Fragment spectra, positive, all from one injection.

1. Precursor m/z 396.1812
73.066 ... 20 (C4H9O+), 101.061 ... 32 (C5H9O2+), 105.071 ... 100 (C8H9+), 115.076 ... 21 (C6H11O2+), 117.055 ... 34 (C5H9O3+), 135.081 ... 24 (C9H11O+), 143.071 ... 17, 227.084 ... 26, 336.160 ... 24 (C21H22NO3+), 381.128 ... 20
Result: Best ion formula, uncertain: C23H26NO5+. A better scan would help confirm this. Retention time: 8.8 min.

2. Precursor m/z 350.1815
71.087 ... 37 (C5H11+), 73.066 ... 20 (C4H9O+), 101.061 ... 20 (C5H9O2+), 105.071 ... 18 (C8H9+), 115.076 ... 29 (C6H11O2+), 117.055 ... 100 (C5H9O3+), 129.055 ... 19 (C6H9O3+), 143.071 ... 42, 185.118 ... 10 (C10H17O3+), 315.144 ... 39 (C15H23O7+)
Result: Best ion formula, uncertain: C15H28NO8+. A better scan would help confirm this. Retention time: 8.8 min.

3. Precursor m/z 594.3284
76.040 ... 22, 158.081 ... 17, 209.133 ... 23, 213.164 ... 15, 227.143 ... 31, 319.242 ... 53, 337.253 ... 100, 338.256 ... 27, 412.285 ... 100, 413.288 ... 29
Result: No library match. No formula scored well. Retention time: 8.8 min.

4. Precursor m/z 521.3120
73.066 ... 15 (C4H9O+), 117.055 ... 16 (C5H9O3+), 135.081 ... 100 (C9H11O+), 136.084 ... 10, 173.096 ... 25 (C12H13O+), 191.107 ... 24 (C12H15O2+), 209.118 ... 100 (C12H17O3+), 210.121 ... 12, 263.164 ... 12 (C16H23O3+), 281.175 ... 39 (C16H25O4+)
Result: C29H45O8+; most likely C29H44O8 as [M+H]+. No structure assigned. Retention time: 8.8 min.

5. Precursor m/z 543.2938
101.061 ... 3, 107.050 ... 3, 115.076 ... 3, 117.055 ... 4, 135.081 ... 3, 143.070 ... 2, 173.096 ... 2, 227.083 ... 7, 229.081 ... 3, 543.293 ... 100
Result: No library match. No formula scored well. Fragments with one fitting formula: 135.081 C9H11O+, 117.055 C5H9O3+, 115.076 C6H11O2+, 107.050 C7H7O+, 101.061 C5H9O2+. Retention time: 8.8 min.

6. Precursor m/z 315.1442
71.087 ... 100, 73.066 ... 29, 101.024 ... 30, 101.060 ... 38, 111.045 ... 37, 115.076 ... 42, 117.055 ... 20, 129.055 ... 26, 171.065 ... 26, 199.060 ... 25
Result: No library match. No formula scored well. Fragments with one fitting formula: 129.055 C6H9O3+, 117.055 C5H9O3+, 115.076 C6H11O2+, 111.045 C6H7O2+, 101.060 C5H9O2+, 101.024 C4H5O3+, 73.066 C4H9O+. Retention time: 8.8 min.

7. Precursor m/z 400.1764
73.066 ... 38 (C4H9O+), 100.113 ... 46 (C6H14N+), 101.061 ... 46 (C5H9O2+), 105.071 ... 100 (C8H9+), 115.076 ... 60 (C6H11O2+), 117.055 ... 39 (C5H9O3+), 121.065 ... 47 (C8H9O+), 133.102 ... 39 (C10H13+), 185.097 ... 36 (C13H13O+), 213.128 ... 49 (C15H17O+)
Result: Best ion formula, uncertain: C22H26NO6+. A better scan would help confirm this. Retention time: 8.8 min.

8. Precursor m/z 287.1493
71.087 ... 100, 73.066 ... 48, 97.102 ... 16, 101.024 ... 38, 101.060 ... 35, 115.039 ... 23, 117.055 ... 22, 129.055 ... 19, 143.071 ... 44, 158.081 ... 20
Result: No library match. No formula scored well. Fragments with one fitting formula: 129.055 C6H9O3+, 117.055 C5H9O3+, 115.039 C5H7O3+, 101.060 C5H9O2+, 101.024 C4H5O3+, 97.102 C7H13+. Retention time: 8.8 min.

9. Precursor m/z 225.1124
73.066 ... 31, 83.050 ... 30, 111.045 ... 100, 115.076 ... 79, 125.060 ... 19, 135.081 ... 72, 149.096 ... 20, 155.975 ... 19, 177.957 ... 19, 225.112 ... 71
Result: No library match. No formula scored well. Fragments with one fitting formula: 149.096 C10H13O+, 135.081 C9H11O+, 125.060 C7H9O2+, 115.076 C6H11O2+, 111.045 C6H7O2+, 83.050 C5H7O+. Retention time: 8.8 min.

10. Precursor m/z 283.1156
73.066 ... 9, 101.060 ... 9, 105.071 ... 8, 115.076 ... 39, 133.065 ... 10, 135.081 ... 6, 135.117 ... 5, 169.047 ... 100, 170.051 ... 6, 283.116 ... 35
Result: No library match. No formula scored well. Fragments with one fitting formula: 115.076 C6H11O2+, 105.071 C8H9+, 101.060 C5H9O2+, 73.066 C4H9O+. Retention time: 8.8 min.

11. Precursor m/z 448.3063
76.040 ... 42 (C2H6NO2+), 105.071 ... 32 (C8H9+), 115.076 ... 64 (C6H11O2+), 143.071 ... 42, 209.134 ... 36 (C16H17+), 213.128 ... 36 (C15H17O+), 227.143 ... 34 (C16H19O+), 319.242 ... 61 (C24H31+), 337.253 ... 100 (C24H33O+), 412.284 ... 73 (C26H38NO3+)
Result: [M+H-H2O]+ of C26H43NO6; a weak lead is glycocholic acid, CC(CCC(=O)NCC(=O)O)C1CCC2C3C(O)CC4CC(O)CCC4(C)C3CC(O)C12C or something close to it. Retention time: 8.8 min.

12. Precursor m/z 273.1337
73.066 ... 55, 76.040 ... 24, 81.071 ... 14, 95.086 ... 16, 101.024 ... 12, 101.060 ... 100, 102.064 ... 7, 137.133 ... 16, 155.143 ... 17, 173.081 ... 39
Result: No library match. No formula scored well. Fragments with one fitting formula: 137.133 C10H17+, 101.060 C5H9O2+, 101.024 C4H5O3+, 95.086 C7H11+, 81.071 C6H9+, 76.040 C2H6NO2+. Retention time: 8.9 min.

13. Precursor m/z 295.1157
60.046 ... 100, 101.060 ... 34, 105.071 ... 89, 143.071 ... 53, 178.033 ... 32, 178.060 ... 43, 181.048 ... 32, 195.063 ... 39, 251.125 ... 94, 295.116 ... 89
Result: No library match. No formula scored well. Fragments with one fitting formula: 105.071 C8H9+, 101.060 C5H9O2+. Retention time: 8.9 min.

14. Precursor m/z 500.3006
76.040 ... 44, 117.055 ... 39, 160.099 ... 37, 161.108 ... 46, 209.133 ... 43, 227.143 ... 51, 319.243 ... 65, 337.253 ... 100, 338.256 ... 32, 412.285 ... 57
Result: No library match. No formula scored well. Fragments with one fitting formula: 161.108 C10H13N2+, 117.055 C5H9O3+, 76.040 C2H6NO2+. Retention time: 8.9 min.

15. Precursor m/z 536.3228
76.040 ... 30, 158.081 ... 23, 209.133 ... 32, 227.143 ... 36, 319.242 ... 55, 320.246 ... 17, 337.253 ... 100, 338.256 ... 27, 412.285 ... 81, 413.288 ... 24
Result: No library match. No formula scored well. Fragments with one fitting formula: 76.040 C2H6NO2+. Retention time: 8.9 min.

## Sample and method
Organism: Fusarium fujikuroi
Mass spectrometer: Q Exactive
Medium: high-nitrogen ICI medium (60 mM NH4NO3)
Material: culture extract
Treatment: unconditioned medium control
Data set: Fusarium
Keywords: Co-Culture 10% ICI 100% ICI
Accession: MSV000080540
